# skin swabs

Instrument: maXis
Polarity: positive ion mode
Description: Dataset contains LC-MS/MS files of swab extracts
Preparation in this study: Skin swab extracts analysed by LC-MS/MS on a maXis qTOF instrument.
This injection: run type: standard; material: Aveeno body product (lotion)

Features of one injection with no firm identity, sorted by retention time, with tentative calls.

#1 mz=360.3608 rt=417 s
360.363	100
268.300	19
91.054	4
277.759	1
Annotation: [M]+ of C25H46N; a weak lead is Cetalkonium, CCCCCCCCCCCCCCCC[N+](C)(C)Cc1ccccc1 or something close to it. Estimated probability 0.61.
Structure candidates, most likely first: Cetalkonium, CCCCCCCCCCCCCCCC[N+](C)(C)Cc1ccccc1 as [M]+ 0.61; benzyl-diethyl-tetradecylazanium, CCCCCCCCCCCCCC[N+](CC)(CC)Cc1ccccc1 as [M]+ 0.03; N-benzyloctadecan-1-amine, CCCCCCCCCCCCCCCCCCNCc1ccccc1 as [M+H]+ 0.03; other 0.33
Annotated peaks: 360.363 C25H46N+ precursor; 268.300 C18H38N+ (loss of C7H8); 91.054 C7H7+

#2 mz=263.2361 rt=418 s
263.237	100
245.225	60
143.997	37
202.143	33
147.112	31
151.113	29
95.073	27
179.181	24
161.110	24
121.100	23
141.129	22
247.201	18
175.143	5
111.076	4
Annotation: Best ion formula, uncertain: C18H31O+. May be an in-source fragment.

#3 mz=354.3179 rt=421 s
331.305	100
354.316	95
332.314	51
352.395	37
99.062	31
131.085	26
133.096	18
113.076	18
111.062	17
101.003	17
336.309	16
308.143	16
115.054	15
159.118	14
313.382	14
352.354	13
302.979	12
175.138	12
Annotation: Losses from the precursor: H2O to 336.309. Small ions: 133.096 C5H13N2O2+.

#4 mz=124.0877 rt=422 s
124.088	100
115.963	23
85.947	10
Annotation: Composition C6H10N3+; not identified further. A better scan would help confirm this.

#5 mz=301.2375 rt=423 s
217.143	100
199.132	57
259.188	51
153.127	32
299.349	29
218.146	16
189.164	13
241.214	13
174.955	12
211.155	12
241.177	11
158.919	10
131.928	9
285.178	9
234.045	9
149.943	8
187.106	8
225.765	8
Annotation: Likely formula C17H32O4 ([M+H]+, ion C17H33O4+). Likely class: Fatty Acyls. Estimated probability 0.84.
Structure candidates for C17H32O4 [M+H]+, most likely first: dipropan-2-yl undecanedioate, CC(C)OC(=O)CCCCCCCCCC(=O)OC(C)C 0.38; dipropan-2-yl 2-(2,5-dimethylhexan-3-yl)propanedioate, CC(C)CC(C(C)C)C(C(=O)OC(C)C)C(=O)OC(C)C 0.04; other 0.58
Annotated peaks: 259.188 C14H27O4+ (loss of C3H6); 241.214 C15H29O2+ (loss of C2H4O2); 241.177 C14H25O3+ (loss of C3H8O); 217.143 C11H21O4+ (loss of C6H12); 199.132 C11H19O3+; 189.164 C14H21+; 153.127 C10H17O+

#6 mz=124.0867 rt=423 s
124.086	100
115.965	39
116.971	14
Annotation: Composition C6H10N3+; not identified further. A better scan would help confirm this.

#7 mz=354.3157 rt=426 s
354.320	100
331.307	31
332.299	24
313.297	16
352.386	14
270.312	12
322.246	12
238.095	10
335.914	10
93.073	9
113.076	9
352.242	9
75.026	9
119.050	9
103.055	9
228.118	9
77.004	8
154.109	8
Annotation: Unassigned.

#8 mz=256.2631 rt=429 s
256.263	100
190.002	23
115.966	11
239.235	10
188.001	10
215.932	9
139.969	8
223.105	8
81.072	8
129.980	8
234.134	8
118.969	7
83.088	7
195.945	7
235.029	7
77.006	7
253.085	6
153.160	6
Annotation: Best ion formula, uncertain: C16H34NO+.

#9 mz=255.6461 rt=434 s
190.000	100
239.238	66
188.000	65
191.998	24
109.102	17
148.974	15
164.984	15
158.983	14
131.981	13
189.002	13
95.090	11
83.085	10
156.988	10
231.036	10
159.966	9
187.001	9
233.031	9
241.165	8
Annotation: Not annotated.

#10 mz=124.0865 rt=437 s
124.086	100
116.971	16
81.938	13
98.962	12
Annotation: Best ion formula, uncertain: C6H10N3+.

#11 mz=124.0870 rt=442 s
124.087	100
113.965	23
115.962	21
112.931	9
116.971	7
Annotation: Best ion formula, uncertain: C6H10N3+.

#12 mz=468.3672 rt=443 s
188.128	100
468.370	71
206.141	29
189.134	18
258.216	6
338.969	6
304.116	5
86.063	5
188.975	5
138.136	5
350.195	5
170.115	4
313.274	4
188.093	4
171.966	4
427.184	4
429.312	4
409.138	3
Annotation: Candidate ion formulas, none certain: C27H50NO5+, score 0.50. Assuming C27H50NO5+: fragments: 313.274 C19H37O3+, 206.141 C9H20NO4+, 188.128 C9H18NO3+, 188.093 C8H14NO4+.

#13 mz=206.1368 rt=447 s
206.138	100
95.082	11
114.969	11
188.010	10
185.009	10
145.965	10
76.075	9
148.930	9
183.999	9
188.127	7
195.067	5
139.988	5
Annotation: Composition C9H20NO4+; not identified further. A better scan would help confirm this.

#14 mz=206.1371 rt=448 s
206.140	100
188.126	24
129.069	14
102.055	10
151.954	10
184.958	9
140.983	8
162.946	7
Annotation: Tentatively Dexpanthenol, CC(C)(CO)C(O)C(=O)NCCCO (C9H19NO4, [M+H]+).

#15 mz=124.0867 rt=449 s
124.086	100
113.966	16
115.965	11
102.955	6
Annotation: Best ion formula, uncertain: C6H10N3+.

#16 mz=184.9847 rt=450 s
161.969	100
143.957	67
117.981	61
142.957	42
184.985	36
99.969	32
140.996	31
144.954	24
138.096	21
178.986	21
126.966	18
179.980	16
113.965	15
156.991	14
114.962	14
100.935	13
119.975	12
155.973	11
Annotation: Losses from the precursor: CO to 156.991, CO2 to 140.996.

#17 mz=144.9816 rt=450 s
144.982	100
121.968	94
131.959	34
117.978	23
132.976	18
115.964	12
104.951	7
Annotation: Likely inorganic or metal-containing ion. Estimated probability 0.80.

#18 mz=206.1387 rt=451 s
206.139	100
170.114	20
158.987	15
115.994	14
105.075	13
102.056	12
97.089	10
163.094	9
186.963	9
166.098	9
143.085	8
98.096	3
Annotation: Composition C9H20NO4+; not identified further. A better scan would help confirm this.

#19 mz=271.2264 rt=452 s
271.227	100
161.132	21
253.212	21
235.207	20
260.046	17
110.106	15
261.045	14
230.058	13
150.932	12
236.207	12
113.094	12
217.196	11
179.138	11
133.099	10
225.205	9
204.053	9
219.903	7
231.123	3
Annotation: Best ion formula, uncertain: C16H31O3+. Another ion of the same compound would help confirm this.

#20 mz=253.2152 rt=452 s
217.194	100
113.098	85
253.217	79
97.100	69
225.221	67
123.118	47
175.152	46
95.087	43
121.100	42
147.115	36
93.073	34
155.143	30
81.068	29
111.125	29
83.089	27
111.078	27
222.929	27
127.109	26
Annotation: Composition C16H29O2+; not identified further.

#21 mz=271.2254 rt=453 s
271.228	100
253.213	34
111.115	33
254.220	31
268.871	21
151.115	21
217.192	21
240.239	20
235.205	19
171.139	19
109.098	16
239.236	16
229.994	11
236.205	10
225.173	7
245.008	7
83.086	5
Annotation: Best ion formula, uncertain: C16H31O3+. Another ion of the same compound would help confirm this.

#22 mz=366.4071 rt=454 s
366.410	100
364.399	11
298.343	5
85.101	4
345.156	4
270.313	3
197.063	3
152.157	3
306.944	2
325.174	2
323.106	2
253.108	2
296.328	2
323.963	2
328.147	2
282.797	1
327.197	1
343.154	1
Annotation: Best ion formula, uncertain: C25H52N+. A better scan would help confirm this.

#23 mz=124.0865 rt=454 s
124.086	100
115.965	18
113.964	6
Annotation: Best ion formula, uncertain: C6H10N3+. A better scan would help confirm this.

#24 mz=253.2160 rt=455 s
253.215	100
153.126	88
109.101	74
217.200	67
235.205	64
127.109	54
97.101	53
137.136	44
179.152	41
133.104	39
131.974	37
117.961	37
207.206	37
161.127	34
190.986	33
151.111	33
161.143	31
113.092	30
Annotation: Composition C16H29O2+; not identified further. Some main peaks are unassigned, so the spectrum may be mixed.

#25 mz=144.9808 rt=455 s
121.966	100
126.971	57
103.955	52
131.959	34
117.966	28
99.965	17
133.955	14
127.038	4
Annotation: Likely iron adduct ion: FeC3H7NO2+. Estimated probability 0.95.
